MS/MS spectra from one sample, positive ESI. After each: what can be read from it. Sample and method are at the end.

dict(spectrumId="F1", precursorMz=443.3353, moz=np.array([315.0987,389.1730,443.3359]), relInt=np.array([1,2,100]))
Tentative composition C23H48NaO6+. Another ion of the same compound would help confirm this. Eluted at 6.2 min.

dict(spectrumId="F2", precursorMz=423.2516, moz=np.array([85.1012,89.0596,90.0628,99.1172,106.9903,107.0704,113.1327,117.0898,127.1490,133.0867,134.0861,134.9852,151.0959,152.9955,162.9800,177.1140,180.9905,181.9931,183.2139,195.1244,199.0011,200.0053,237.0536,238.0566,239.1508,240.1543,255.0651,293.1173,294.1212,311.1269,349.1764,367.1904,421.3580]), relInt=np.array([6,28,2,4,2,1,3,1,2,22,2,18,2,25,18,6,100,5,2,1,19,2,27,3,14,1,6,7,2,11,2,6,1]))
Likely dibutyl 2-dibutoxyphosphorylbutanedioate, CCCCOC(=O)CC(C(=O)OCCCC)P(=O)(OCCCC)OCCCC (C20H39O7P, [M+H]+). Confidence 0.74. Eluted at 6.3 min.
Ranked candidates for C20H39O7P [M+H]+: dibutyl 2-dibutoxyphosphorylbutanedioate, CCCCOC(=O)CC(C(=O)OCCCC)P(=O)(OCCCC)OCCCC, p=0.74 | something else, p=0.26
Peak assignments: 85.1012: C6H13+ | 89.0596: C4H9O2+ | 133.0867: C6H13O3+ | 134.9852: C3H4O4P+ | 152.9955: C3H6O5P+ | 162.9800: C4H4O5P+ | 177.1140: C8H17O4+ | 180.9905: C4H6O6P+ | 199.0011: C4H8O7P+ | 237.0536: C8H14O6P+ | 255.0651: C8H16O7P+ | 293.1173: C12H22O6P+ | 311.1269: C12H24O7P+ | 367.1904: C16H32O7P+

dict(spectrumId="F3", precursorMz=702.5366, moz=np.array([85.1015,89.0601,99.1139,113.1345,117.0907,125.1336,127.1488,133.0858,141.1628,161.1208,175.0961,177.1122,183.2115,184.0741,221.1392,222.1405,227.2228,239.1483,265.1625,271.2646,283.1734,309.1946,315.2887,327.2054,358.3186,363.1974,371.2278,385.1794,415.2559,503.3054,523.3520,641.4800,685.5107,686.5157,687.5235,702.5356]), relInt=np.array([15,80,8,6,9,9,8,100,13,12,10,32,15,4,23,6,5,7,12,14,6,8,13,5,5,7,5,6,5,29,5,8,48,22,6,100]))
[M+NH4]+ of C35H72O12; a weak lead is CCCCCCCCCCCCCOCCOCCOCCOCCOCCOCCOCCOCCOCCOCCOCCO or something close to it. Likely class: Organooxygen compounds. Confidence 0.51. Eluted at 6.3 min.
Ranked candidates for C35H72O12 [M+NH4]+: CCCCCCCCCCCCCOCCOCCOCCOCCOCCOCCOCCOCCOCCOCCOCCO, p=0.41 | CC(C)CCCCCCCCCCOCCOCCOCCOCCOCCOCCOCCOCCOCCOCCOCCO, p=0.07 | something else, p=0.52
Peak assignments: 85.1015: C6H13+ | 89.0601: C4H9O2+ | 117.0907: C6H13O2+ | 125.1336: C9H17+ | 127.1488: C9H19+ | 133.0858: C6H13O3+ | 161.1208: C11H15N+• | 175.0961: C8H15O4+ | 177.1122: C8H17O4+ | 183.2115: C13H27+ | 221.1392: C10H21O5+ | 239.1483: C10H23O6+ | 271.2646: C17H35O2+ | 315.2887: C19H39O3+ | 371.2278: C16H35O9+ | 415.2559: C18H39O10+ | 503.3054: C22H47O12+ | 685.5107: C35H73O12+ | 702.5356: C35H76NO12+ precursor

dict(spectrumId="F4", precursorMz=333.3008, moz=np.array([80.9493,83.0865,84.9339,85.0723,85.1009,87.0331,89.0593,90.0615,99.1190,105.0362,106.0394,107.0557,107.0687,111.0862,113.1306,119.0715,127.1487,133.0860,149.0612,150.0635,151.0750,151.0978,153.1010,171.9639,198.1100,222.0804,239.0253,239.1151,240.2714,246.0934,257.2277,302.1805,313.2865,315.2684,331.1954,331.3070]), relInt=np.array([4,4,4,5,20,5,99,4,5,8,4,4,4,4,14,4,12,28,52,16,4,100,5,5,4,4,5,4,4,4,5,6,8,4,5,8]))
[M+H]+ of C19H40O4; a weak lead is 2-[2-(2-tridecoxyethoxy)ethoxy]ethanol, CCCCCCCCCCCCCOCCOCCOCCO or something close to it. Confidence 0.51. Eluted at 6.3 min.
Ranked candidates for C19H40O4 [M+H]+: 2-[2-(2-tridecoxyethoxy)ethoxy]ethanol, CCCCCCCCCCCCCOCCOCCOCCO, p=0.41 | something else, p=0.59
Peak assignments: 83.0865: C6H11+ | 85.1009: C6H13+ | 127.1487: C9H19+ | 151.0978: C6H15O4+

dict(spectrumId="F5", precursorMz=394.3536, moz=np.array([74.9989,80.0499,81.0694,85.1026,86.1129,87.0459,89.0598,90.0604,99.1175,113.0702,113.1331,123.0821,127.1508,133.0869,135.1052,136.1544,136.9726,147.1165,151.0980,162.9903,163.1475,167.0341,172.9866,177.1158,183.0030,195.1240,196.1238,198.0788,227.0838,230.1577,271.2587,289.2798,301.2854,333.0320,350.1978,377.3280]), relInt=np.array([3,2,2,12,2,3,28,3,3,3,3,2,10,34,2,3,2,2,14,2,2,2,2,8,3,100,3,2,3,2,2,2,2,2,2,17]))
C21H48NO5+; most likely C21H44O5 as [M+NH4]+. No structure assigned. A better scan would help confirm this. Confidence 0.90. Eluted at 6.3 min.
Ranked candidates for C21H44O5 [M+NH4]+: 2-[2-[2-(2-tridecoxyethoxy)ethoxy]ethoxy]ethanol, CCCCCCCCCCCCCOCCOCCOCCOCCO, p=0.12 | 2-[2-[2-(2-tridecan-7-yloxyethoxy)ethoxy]ethoxy]ethanol, CCCCCCC(CCCCCC)OCCOCCOCCOCCO, p=0.06 | CCCCCCCCCCCC(C)OCCOCCOCCOCCO (in silico), p=0.04 | something else, p=0.78
Peak assignments: 85.1026: C6H13+ | 151.0980: C6H15O4+ | 195.1240: C8H19O5+ | 377.3280: C21H45O5+

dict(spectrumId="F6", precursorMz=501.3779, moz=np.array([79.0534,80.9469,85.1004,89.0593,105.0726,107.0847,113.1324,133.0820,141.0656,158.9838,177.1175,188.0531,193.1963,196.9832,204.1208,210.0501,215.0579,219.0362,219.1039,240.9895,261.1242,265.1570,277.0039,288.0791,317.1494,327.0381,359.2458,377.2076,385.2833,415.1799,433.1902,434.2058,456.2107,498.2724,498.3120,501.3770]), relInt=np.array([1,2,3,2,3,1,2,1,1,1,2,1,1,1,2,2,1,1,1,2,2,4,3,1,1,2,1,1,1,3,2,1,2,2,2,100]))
Tentative composition C26H54NaO7+. Eluted at 6.4 min.

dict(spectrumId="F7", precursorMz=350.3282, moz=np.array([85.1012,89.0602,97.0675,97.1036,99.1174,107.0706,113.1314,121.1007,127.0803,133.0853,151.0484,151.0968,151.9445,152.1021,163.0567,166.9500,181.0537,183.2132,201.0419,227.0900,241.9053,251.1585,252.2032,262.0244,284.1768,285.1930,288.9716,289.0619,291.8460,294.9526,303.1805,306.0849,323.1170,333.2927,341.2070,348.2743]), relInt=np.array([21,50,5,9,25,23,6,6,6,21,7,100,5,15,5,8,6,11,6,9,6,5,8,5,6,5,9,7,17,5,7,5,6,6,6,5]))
C19H44NO4+; most likely C19H40O4 as [M+NH4]+. No structure assigned. Confidence 0.74. Eluted at 6.4 min.
Ranked candidates for C19H40O4 [M+NH4]+: 2-[2-(2-tridecoxyethoxy)ethoxy]ethanol, CCCCCCCCCCCCCOCCOCCOCCO, p=0.43 | something else, p=0.57
Peak assignments: 85.1012: C6H13+ | 99.1174: C7H15+ | 107.0706: C4H11O3+ | 121.1007: C9H13+ | 151.0968: C6H15O4+

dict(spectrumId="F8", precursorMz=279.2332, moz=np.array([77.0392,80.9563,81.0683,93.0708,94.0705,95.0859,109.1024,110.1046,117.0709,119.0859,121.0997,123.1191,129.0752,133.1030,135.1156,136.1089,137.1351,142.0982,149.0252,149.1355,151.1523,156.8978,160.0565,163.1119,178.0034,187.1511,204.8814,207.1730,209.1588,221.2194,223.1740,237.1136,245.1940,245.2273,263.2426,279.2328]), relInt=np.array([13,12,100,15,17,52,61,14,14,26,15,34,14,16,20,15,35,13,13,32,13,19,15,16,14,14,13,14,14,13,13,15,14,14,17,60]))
Ion formula C18H31O2+; adduct and structure open. Much of the strong signal is not assigned to this ion. Eluted at 6.4 min.

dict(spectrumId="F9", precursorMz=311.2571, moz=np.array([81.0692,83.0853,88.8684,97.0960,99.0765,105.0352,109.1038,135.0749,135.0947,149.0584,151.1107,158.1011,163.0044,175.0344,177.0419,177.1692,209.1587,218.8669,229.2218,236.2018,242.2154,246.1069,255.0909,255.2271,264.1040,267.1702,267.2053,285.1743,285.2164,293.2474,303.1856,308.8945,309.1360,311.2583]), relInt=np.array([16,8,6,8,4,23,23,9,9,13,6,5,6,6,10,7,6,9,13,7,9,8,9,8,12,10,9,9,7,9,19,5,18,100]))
Tentative composition C17H36NaO3+. Another ion of the same compound would help confirm this. Eluted at 6.4 min.

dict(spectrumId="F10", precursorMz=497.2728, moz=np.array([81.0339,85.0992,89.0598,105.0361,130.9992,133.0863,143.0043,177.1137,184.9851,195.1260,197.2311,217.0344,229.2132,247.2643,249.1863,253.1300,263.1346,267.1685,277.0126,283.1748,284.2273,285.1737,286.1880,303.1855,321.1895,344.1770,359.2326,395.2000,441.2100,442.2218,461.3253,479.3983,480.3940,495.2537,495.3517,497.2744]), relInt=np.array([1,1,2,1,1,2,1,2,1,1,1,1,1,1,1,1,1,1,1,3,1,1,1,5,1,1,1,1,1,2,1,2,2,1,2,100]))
Losses from the precursor: C4H8 to 441.2100. Small ions: 89.0598 C4H9O2+. Often a marker: 89.0598 (polyethylene glycol unit); isomers are possible. Eluted at 6.5 min.

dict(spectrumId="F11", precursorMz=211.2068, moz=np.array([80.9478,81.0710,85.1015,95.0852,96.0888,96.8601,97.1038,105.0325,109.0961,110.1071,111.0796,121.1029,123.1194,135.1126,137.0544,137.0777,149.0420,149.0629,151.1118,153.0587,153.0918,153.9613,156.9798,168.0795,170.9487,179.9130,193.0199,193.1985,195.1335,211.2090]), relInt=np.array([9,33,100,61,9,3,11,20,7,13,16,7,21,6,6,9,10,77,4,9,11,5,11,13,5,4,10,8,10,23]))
Ion formula C14H27O+; adduct and structure open. A better scan would help confirm this. Eluted at 6.5 min.

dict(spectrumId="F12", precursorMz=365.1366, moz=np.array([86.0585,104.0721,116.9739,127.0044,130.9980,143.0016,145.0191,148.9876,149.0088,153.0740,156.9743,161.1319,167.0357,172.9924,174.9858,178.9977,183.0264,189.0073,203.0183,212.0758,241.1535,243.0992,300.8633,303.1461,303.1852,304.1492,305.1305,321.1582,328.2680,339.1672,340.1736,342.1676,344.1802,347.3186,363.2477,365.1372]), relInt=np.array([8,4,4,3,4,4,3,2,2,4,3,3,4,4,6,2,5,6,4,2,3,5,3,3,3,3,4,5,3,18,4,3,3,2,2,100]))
Tentative composition C20H22NaO5+. A better scan would help confirm this. Eluted at 6.5 min.

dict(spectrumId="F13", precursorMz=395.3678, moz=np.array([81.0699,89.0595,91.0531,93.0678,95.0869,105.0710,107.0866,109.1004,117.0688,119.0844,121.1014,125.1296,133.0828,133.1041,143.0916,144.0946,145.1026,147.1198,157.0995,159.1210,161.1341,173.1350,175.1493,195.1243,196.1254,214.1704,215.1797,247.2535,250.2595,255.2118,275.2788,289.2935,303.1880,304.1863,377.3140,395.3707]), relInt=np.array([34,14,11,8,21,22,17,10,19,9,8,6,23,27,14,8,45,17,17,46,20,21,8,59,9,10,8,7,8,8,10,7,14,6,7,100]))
Ion formula C29H47+; adduct and structure open. A better scan would help confirm this. Eluted at 6.5 min.

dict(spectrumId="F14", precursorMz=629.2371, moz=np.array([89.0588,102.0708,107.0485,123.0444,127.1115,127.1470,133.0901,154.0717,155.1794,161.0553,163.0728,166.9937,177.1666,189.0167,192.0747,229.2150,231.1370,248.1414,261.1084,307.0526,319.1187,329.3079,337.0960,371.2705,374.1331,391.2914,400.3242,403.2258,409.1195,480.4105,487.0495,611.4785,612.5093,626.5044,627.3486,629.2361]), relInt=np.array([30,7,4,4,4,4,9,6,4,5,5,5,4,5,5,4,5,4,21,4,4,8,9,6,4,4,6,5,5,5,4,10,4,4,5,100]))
Small ions: 155.1794 C11H23+. Eluted at 6.5 min.

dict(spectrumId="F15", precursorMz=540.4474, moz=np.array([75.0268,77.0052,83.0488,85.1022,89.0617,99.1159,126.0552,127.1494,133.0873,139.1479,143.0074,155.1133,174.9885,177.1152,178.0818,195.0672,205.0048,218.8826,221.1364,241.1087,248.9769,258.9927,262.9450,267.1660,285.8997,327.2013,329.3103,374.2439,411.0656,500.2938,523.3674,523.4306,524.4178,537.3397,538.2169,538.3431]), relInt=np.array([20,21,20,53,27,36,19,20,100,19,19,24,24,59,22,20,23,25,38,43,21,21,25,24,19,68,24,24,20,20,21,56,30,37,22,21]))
Tentative composition C28H62NO8+. Eluted at 6.5 min.

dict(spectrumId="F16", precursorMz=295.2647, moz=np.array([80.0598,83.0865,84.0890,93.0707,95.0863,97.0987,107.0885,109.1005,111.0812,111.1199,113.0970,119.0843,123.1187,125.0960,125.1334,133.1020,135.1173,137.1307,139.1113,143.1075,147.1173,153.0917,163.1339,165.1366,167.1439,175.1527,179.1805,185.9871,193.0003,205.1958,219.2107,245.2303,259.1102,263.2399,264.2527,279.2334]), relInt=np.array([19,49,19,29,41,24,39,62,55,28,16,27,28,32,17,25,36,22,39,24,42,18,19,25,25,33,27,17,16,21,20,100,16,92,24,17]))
Ion formula C19H35O2+; adduct and structure open. Much of the strong signal is not assigned to this ion. Eluted at 6.5 min.

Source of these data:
Organism: Homo sapiens
Instrument: maXis
Sample metadata: material: stool; treatment: antibiotic use: <1 week; cesarean delivery: No; clinical group: rotavirus vaccine responder; extract: 90% ethanol
Data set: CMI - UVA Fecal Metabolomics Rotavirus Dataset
Keywords: CMI, GNPS, Fecal, Metabolomics
MassIVE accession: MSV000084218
